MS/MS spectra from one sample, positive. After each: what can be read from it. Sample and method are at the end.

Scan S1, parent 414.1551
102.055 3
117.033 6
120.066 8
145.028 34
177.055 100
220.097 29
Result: Likely formula C22H23NO7 ([M+H]+, ion C22H24NO7+). Likely class: Cinnamic acids and derivatives. (p = 0.72). It comes off at 215 s.

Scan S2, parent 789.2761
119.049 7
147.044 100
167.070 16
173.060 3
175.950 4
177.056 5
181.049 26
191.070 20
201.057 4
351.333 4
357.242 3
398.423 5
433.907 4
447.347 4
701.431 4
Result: Best ion formula, uncertain: C42H45O15+. (p = 0.54). It comes off at 268 s.
Candidates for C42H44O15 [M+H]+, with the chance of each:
- COc1cc(C(O)C(COC(=O)C=Cc2ccc(O)cc2)Oc2c(OC)cc(C3OCC4C(c5cc(OC)c6c(c5)OCO6)OCC34)cc2OC)cc(OC)c1O (in silico) (5%)
- COc1cc(C(=O)C(COC(=O)C=Cc2ccc(O)cc2)Oc2c(OC)cc(C3OCC4C(c5cc(OC)c(O)c(OC)c5)OCC34)cc2OC)cc(OC)c1O (in silico) (5%)
- something else (90%)

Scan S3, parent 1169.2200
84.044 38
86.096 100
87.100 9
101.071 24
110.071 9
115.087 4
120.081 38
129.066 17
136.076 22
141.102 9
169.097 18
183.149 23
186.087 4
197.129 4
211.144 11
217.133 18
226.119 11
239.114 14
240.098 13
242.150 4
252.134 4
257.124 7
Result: Low-mass fragments fit 129.066 C5H9N2O2+, 120.081 C8H10N+, 101.071 C4H9N2O+, 86.096 C5H12N+, 84.044 C4H6NO+. It comes off at 293 s.

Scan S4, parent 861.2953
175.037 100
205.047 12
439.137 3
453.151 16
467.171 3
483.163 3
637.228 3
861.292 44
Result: Fragment formulas: 205.047 C9H10NaO4+, 175.037 C8H8NaO3+. Best ion formula, uncertain: C43H50NaO17+. (p = 0.66). It comes off at 225 s.

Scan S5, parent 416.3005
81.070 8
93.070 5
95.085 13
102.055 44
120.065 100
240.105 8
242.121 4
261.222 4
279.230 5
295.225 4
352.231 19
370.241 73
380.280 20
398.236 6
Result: Losses from the precursor: 2 H2O to 380.280. Low-mass fragments fit 120.065 C4H10NO3+, 102.055 C4H8NO2+, 95.085 C7H11+, 93.070 C7H9+, 81.070 C6H9+. It comes off at 254 s.

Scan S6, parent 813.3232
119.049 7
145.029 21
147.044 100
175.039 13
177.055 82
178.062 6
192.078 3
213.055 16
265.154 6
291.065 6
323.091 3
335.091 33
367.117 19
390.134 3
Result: Best ion formula, uncertain: C44H49N2O13+. This ion alone may not settle the call. (p = 0.64). It comes off at 236 s.

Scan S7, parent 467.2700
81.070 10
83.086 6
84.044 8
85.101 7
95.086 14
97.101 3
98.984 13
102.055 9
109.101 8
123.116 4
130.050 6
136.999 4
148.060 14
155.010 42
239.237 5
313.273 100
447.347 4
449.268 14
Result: Low-mass fragments fit 109.101 C8H13+, 102.055 C4H8NO2+, 95.086 C7H11+, 84.044 C4H6NO+, 81.070 C6H9+. It comes off at 313 s.

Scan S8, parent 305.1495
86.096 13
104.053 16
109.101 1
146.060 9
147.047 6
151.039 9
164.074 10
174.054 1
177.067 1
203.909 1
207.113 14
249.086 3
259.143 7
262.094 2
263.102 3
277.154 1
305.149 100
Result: Fragment formulas: 207.113 C11H15N2O2+, 151.039 C8H7O3+, 146.060 C9H8NO+, 86.096 C5H12N+. Best ion formula, uncertain: C16H21N2O4+. (p = 0.51). It comes off at 185 s.

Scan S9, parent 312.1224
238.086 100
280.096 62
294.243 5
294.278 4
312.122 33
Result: Best ion formula, uncertain: C18H18NO4+. The call may need more than this one scan. (p = 0.69). It comes off at 295 s.

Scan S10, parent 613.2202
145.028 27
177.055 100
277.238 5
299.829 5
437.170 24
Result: Best ion formula, uncertain: C34H33N2O9+. (p = 0.63). It comes off at 243 s.

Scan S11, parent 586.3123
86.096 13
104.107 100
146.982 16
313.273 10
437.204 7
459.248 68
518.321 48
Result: Low-mass fragments fit 104.107 C5H14NO+, 86.096 C5H12N+. It comes off at 309 s.

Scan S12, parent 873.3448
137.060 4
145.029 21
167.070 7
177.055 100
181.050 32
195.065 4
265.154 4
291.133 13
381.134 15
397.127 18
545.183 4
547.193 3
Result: Best ion formula, uncertain: C46H53N2O15+. (p = 0.62). It comes off at 211 s.

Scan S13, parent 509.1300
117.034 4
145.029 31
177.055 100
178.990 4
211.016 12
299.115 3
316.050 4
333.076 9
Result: Best ion formula, uncertain: C23H25O13+. (p = 0.51). It comes off at 240 s.

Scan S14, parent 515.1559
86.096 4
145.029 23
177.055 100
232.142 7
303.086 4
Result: Best ion formula, uncertain: C26H27O11+. (p = 0.90). It comes off at 207 s.
Candidates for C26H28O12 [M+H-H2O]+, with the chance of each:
- COc1cc(C=CC(=O)OC2C(O)C(O)C(O)C(OC(=O)C=Cc3ccc(O)c(OC)c3)C2O)ccc1O (9%)
- COc1cc(C=CC(=O)OC2C(O)C(O)C(OC(=O)C=Cc3ccc(O)c(OC)c3)C(O)C2O)ccc1O (6%)
- something else (85%)

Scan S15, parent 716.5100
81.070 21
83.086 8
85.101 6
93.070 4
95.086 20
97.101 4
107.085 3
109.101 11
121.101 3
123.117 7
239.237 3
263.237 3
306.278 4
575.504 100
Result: Formula candidates: C42H70NO8+ 0.32. Low-mass fragments fit 123.117 C9H15+, 109.101 C8H13+, 95.086 C7H11+, 83.086 C6H11+, 81.070 C6H9+. It comes off at 304 s.

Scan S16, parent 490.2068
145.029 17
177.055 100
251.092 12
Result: Best ion formula, uncertain: C25H32NO9+. (p = 0.60). It comes off at 233 s.
Candidates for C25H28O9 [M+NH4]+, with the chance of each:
- C=CCc1ccc(OC2OC(COC(=O)C=Cc3ccc(O)c(OC)c3)C(O)C(O)C2O)cc1 (in silico) (13%)
- something else (87%)

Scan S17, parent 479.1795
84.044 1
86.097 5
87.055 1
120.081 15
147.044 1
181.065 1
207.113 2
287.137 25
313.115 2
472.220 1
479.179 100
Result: Best ion formula, uncertain: C24H28N2NaO7+. This ion alone may not settle the call. (p = 0.79). It comes off at 179 s.

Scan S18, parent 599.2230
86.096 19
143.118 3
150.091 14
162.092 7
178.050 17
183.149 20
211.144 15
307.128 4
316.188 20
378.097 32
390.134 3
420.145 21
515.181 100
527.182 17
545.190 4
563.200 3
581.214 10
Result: Formula candidates: C30H35N2O11+ 0.26. Losses from the precursor: H2O to 581.214. Low-mass fragments fit 86.096 C5H12N+. It comes off at 171 s.

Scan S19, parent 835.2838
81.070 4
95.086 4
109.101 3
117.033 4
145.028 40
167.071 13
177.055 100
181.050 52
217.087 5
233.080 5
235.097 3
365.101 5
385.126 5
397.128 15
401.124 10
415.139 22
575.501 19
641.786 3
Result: Peaks explained: 415.139 C22H23O8+, 397.128 C22H21O7+, 181.050 C9H9O4+, 177.055 C10H9O3+, 167.071 C9H11O3+, 145.028 C9H5O2+. Best ion formula, uncertain: C43H47O17+. (p = 0.58). It comes off at 255 s.

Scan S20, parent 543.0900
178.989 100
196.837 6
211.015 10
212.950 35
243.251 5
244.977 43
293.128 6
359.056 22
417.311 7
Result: Formula candidates: C24H24KO12+ 0.29; C21H23N2O13S+ 0.15. It comes off at 268 s.

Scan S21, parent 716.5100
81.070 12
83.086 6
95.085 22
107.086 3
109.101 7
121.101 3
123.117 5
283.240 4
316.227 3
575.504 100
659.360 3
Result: Formula candidates: C42H70NO8+ 0.37. Low-mass fragments fit 123.117 C9H15+, 109.101 C8H13+, 95.085 C7H11+, 83.086 C6H11+, 81.070 C6H9+. It comes off at 250 s.

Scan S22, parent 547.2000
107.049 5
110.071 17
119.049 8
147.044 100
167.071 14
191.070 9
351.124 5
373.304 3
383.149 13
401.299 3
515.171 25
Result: Main product ions: 515.171 C30H27O8+, 383.149 C22H23O6+, 167.071 C9H11O3+, 147.044 C9H7O2+. Best ion formula, uncertain: C31H31O9+. (p = 0.77). It comes off at 286 s.

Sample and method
Source: Zea mays, Bacillus subtilis
Instrument: Q-Exactive
Preparation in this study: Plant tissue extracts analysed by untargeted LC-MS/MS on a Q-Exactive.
Material: seed
Time: time point T2
Project: Corn Time Laps II
MassIVE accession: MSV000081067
